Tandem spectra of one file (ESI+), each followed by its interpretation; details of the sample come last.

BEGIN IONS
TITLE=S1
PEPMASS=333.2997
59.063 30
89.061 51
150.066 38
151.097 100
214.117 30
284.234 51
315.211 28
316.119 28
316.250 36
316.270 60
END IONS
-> Tentative composition C19H41O4+. A better scan would help confirm this. tR 2.2 min.

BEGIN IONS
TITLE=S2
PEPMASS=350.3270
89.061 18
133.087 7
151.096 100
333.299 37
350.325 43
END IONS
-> [M+NH4]+ of C19H40O4; a weak lead is 2-[2-(2-tridecoxyethoxy)ethoxy]ethanol, CCCCCCCCCCCCCOCCOCCOCCO or something close to it. Class: Organooxygen compounds. tR 2.2 min.
Candidates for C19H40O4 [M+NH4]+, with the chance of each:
  0.51 2-[2-(2-tridecoxyethoxy)ethoxy]ethanol, CCCCCCCCCCCCCOCCOCCOCCO
  0.49 other
Assigned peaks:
  350.325: C19H44NO4+ (precursor)
  333.299: C19H41O4+ (loss of NH3)
  151.096: C6H15O4+

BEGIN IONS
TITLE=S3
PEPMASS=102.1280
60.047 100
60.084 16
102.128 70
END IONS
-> Tentative composition C6H16N+. tR 2.4 min.

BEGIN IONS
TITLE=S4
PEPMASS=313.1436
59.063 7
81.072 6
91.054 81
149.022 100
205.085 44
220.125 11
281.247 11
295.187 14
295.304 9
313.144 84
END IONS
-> Tentative composition C19H21O4+. A better scan would help confirm this. tR 2.4 min.
Assigned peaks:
  313.144: C19H21O4+ (precursor)
  220.125: C17H16+•
  205.085: C12H13O3+
  91.054: C7H7+

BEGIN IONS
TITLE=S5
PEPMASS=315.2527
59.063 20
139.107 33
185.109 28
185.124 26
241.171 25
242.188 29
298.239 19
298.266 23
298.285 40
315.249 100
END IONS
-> Composition C18H35O4+; not identified further. A better scan would help confirm this. tR 2.4 min.

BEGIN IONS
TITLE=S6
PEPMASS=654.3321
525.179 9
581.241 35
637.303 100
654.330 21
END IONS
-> Tentatively CC(C)(C)c1ccc(OP2(=O)OCC3(CO2)COP(=O)(Oc2ccc(C(C)(C)C)cc2C(C)(C)C)OC3)c(C(C)(C)C)c1 (C33H50O8P2, [M+NH4]+). tR 2.5 min.
Candidates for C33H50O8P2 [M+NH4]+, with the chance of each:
  0.63 CC(C)(C)c1ccc(OP2(=O)OCC3(CO2)COP(=O)(Oc2ccc(C(C)(C)C)cc2C(C)(C)C)OC3)c(C(C)(C)C)c1
  0.37 other
Assigned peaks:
  654.330: C33H54NO8P2+ (precursor)
  637.303: C33H51O8P2+ (loss of NH3)
  581.241: C29H43O8P2+ (loss of C4H11N)
  525.179: C25H35O8P2+

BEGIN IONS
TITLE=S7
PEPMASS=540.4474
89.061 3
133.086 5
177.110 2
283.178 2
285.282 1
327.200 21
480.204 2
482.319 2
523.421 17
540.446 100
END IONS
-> C28H62NO8+; most likely C28H58O8 as [M+NH4]+. No structure assigned. tR 2.5 min.
Candidates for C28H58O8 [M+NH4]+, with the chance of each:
  0.26 CCCCCCCCCCCCCCOCCOCCOCCOCCOCCOCCOCCO
  0.06 CCCCCCCCCCCCC(C)OCCOCCOCCOCCOCCOCCOCCO (in silico)
  0.68 other
Assigned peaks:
  540.446: C28H62NO8+ (precursor)
  523.421: C28H59O8+ (loss of NH3)
  327.200: C14H31O8+

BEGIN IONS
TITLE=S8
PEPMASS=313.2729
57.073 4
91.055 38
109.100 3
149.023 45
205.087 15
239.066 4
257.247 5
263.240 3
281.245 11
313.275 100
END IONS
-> Losses from the precursor: CH4O to 281.245. By mass alone: 109.100 C8H13+. tR 2.5 min.

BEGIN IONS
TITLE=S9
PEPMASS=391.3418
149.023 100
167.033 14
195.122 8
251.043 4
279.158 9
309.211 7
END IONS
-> Composition C22H47O5+; not identified further. This ion alone may not settle the call. tR 2.6 min.

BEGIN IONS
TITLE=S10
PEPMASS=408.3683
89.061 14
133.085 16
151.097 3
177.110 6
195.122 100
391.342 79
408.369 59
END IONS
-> [M+NH4]+ of C22H46O5; a weak lead is 2-[2-[2-(2-tetradecoxyethoxy)ethoxy]ethoxy]ethanol, CCCCCCCCCCCCCCOCCOCCOCCOCCO or something close to it. tR 2.6 min.
Candidates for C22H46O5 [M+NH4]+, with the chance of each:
  0.51 2-[2-[2-(2-tetradecoxyethoxy)ethoxy]ethoxy]ethanol, CCCCCCCCCCCCCCOCCOCCOCCOCCO
  0.49 other
Assigned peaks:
  408.369: C22H50NO5+ (precursor)
  391.342: C22H47O5+ (loss of NH3)
  195.122: C8H19O5+

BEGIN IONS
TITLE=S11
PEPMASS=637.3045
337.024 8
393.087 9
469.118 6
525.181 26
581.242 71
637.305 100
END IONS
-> Tentative composition C33H51O8P2+. This ion alone may not settle the call. tR 2.7 min.
Assigned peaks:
  637.305: C33H51O8P2+ (precursor)
  581.242: C29H43O8P2+ (loss of C4H8)
  525.181: C25H35O8P2+
  469.118: C21H27O8P2+
  393.087: C15H23O8P2+

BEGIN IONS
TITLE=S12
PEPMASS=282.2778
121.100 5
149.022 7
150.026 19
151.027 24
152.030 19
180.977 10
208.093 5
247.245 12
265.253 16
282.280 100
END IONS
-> Unknown. tR 2.7 min.

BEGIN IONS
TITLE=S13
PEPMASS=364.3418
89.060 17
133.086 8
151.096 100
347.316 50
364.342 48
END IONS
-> Likely 2-[2-(2-tetradecoxyethoxy)ethoxy]ethanol, CCCCCCCCCCCCCCOCCOCCOCCO or a close isomer (C20H42O4, [M+NH4]+). tR 2.7 min.
Candidates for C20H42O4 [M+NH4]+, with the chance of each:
  0.72 2-[2-(2-tetradecoxyethoxy)ethoxy]ethanol, CCCCCCCCCCCCCCOCCOCCOCCO
  0.28 other
Assigned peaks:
  364.342: C20H46NO4+ (precursor)
  347.316: C20H43O4+ (loss of NH3)
  151.096: C6H15O4+

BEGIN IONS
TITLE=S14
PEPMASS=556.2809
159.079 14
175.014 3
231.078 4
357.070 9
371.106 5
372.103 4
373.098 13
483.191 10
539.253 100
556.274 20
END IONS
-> Losses from the precursor: NH3 to 539.253. tR 2.9 min.

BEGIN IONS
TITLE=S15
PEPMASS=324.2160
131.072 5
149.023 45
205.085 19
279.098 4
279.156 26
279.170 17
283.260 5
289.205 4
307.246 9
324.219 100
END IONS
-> Tentative composition C18H30NO4+. A better scan would help confirm this. tR 3.0 min.

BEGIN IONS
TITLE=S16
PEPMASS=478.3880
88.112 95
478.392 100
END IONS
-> By mass alone: 88.112 C5H14N+. Candidate ion formulas, none certain: C29H52NO4+ (score 0.56, explains 53%). tR 3.0 min.

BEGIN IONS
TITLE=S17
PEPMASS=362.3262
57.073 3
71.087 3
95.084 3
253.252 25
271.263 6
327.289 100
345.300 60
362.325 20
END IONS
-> Likely the lipid MG 17:0 (C20H40O4, [M+NH4]+). tR 3.1 min.
Assigned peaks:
  362.325: C20H44NO4+ (precursor)
  345.300: C20H41O4+ (loss of NH3)
  327.289: C20H39O3+ (loss of H2O + NH3)
  271.263: C17H35O2+ (loss of C3H9NO2)
  253.252: C17H33O+

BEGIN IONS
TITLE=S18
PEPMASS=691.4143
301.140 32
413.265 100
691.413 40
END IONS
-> Tentative composition C40H60NaO8+. A better scan would help confirm this. tR 3.4 min.
Assigned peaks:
  691.413: C40H60NaO8+ (precursor)
  413.265: C24H38NaO4+
  301.140: C16H22NaO4+

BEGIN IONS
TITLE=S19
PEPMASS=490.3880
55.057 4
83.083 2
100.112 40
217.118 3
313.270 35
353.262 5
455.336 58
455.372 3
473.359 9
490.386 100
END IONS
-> C30H52NO4+; most likely C30H51NO4 as [M+H]+. No structure assigned. tR 3.5 min.

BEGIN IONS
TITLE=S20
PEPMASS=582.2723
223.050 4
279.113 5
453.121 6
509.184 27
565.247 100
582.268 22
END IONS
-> Tentative composition C29H46NO7P2+. tR 3.5 min.
Assigned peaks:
  582.268: C29H46NO7P2+ (precursor)
  565.247: C29H43O7P2+ (loss of NH3)
  509.184: C25H35O7P2+ (loss of C4H11N)
  453.121: C21H27O7P2+

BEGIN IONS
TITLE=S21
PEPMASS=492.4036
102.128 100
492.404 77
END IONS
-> Tentative composition C30H54NO4+. tR 3.5 min.

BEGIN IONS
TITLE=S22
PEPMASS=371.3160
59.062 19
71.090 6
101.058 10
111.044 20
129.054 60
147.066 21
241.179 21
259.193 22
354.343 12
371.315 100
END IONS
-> C22H43O4+; most likely C22H42O4 as [M+H]+. No structure assigned. A better scan would help confirm this. tR 3.6 min.
Candidates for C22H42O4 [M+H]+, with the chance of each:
  0.29 Di(2-ethylhexyl) adipate, CCCCC(CC)COC(=O)CCCCC(=O)OCC(CC)CCCC
  0.10 Dioctyl adipate, CCCCCCCCOC(=O)CCCCC(=O)OCCCCCCCC
  0.61 other
Assigned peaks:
  371.315: C22H43O4+ (precursor)
  241.179: C14H25O3+
  147.066: C6H11O4+
  129.054: C6H9O3+
  111.044: C6H7O2+

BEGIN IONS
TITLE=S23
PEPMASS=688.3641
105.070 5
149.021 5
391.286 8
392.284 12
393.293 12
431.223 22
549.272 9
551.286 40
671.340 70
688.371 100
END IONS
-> By mass alone: 105.070 C8H9+. tR 3.6 min.

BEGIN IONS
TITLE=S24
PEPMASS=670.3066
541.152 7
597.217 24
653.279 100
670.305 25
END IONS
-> Losses from the precursor: NH3 to 653.279. Candidate ion formulas, none certain: C32H48NO14+ (score 0.80, explains 93%); C45H40N3O3+ (score 0.14, explains 93%). The first would be C32H44O14 as [M+NH4]+. Assuming C32H48NO14+: fragment formulas: 653.279 C32H45O14+, 597.217 C28H37O14+, 541.152 C24H29O14+. tR 3.7 min.

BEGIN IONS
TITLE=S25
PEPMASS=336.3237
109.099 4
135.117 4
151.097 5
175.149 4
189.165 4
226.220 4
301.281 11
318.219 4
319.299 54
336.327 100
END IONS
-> Tentative composition C22H42NO+. A better scan would help confirm this. tR 3.8 min.
Assigned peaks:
  336.327: C22H42NO+ (precursor)
  319.299: C22H39O+ (loss of NH3)
  175.149: C13H19+
  135.117: C10H15+

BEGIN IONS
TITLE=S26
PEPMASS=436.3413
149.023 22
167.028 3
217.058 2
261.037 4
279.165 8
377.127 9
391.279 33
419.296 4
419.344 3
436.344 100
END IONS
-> Composition C26H46NO4+; not identified further. A better scan would help confirm this. tR 3.9 min.

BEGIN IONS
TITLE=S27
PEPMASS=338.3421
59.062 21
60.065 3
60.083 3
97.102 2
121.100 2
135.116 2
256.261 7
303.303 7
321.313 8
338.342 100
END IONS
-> Composition C22H44NO+; not identified further. A better scan would help confirm this. tR 4.0 min.

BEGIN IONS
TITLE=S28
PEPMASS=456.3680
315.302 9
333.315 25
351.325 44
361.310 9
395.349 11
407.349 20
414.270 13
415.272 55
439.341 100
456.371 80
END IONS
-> C26H50NO5+; most likely C26H46O5 as [M+NH4]+. No structure assigned. tR 4.0 min.
Candidates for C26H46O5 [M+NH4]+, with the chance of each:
  0.23 CCCCCCCCCCCCCCCCCC=C1CC(CO)(COC(C)=O)OC1=O
  0.77 other
Assigned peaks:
  456.371: C26H50NO5+ (precursor)
  439.341: C26H47O5+ (loss of NH3)
  395.349: C25H47O3+ (loss of CH3NO2)
  361.310: C24H41O2+ (loss of C2H9NO3)
  351.325: C23H43O2+
  333.315: C23H41O+

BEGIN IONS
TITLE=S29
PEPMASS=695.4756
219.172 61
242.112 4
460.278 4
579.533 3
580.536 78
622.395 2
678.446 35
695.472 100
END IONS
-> Tentative composition C40H63N4O6+. tR 4.0 min.
Assigned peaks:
  695.472: C40H63N4O6+ (precursor)
  678.446: C40H60N3O6+ (loss of NH3)
  460.278: C25H38N3O5+
  242.112: C10H16N3O4+
  219.172: C13H21N3+•

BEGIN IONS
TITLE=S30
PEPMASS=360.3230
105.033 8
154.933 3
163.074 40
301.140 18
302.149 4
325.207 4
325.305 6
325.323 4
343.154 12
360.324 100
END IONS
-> Tentative composition C22H43NNaO+. This ion alone may not settle the call. tR 4.1 min.

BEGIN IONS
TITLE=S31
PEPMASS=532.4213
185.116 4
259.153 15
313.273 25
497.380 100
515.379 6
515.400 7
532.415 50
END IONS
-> Candidate ion formulas, none certain: C29H58NO7+ (score 0.72, explains 69%). Assuming C29H58NO7+: main product ions: 497.380 C29H53O6+, 313.273 C19H37O3+, 259.153 C13H23O5+. tR 4.1 min.

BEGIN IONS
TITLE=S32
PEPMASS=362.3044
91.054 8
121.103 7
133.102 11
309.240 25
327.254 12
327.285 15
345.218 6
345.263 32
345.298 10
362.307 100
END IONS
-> Tentative composition C23H40NO2+. tR 4.2 min.

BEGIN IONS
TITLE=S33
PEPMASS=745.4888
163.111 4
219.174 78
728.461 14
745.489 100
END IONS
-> Tentatively CC(C)(C)c1cc(Cn2c(=O)n(Cc3cc(C(C)(C)C)c(O)c(C(C)(C)C)c3)c(=O)n(Cc3cc(C(C)(C)C)c(O)c(C(C)(C)C)c3)c2=O)ccc1O (C44H61N3O6, [M+NH4]+). tR 4.2 min.
Candidates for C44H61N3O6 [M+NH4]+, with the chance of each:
  0.67 CC(C)(C)c1cc(Cn2c(=O)n(Cc3cc(C(C)(C)C)c(O)c(C(C)(C)C)c3)c(=O)n(Cc3cc(C(C)(C)C)c(O)c(C(C)(C)C)c3)c2=O)ccc1O
  0.33 other
Assigned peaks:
  745.489: C44H65N4O6+ (precursor)
  728.461: C44H62N3O6+ (loss of NH3)
  219.174: C15H23O+
  163.111: C11H15O+

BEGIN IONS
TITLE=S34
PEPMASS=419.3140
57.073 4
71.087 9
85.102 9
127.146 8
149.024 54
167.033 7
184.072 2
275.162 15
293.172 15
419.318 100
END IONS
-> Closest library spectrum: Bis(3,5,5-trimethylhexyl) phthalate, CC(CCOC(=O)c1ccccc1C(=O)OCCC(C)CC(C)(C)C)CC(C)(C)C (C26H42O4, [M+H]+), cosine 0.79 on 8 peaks; too weak to name it. tR 4.4 min.

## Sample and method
Sample origin: Mus musculus
Genotype: wild type
Material: tibialis anterior skeletal muscle
Method: positive mode
Project: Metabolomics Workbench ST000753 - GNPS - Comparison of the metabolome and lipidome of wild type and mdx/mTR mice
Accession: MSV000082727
